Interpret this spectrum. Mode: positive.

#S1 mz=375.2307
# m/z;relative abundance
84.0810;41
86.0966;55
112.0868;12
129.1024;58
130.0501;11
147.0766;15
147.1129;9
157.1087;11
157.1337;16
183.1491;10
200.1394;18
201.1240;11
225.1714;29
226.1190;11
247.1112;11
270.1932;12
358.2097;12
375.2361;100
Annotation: Low-mass fragments fit 157.1337 C8H17N2O+, 157.1087 C6H13N4O+, 147.1129 C6H15N2O2+, 147.0766 C5H11N2O3+, 130.0501 C5H8NO3+, 129.1024 C6H13N2O+, 112.0868 C5H10N3+, 86.0966 C5H12N+, 84.0810 C5H10N+. Often a marker: 86.0966 (leucine or isoleucine immonium), 84.0810 (lysine or pipecolate immonium); isomers are possible. Formula: undetermined. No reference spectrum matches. tR 0.6 min.

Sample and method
Organism: Bacillus subtilis
Instrument: Q Exactive
Project: Bacillus-Fungus interaction IV
Accession: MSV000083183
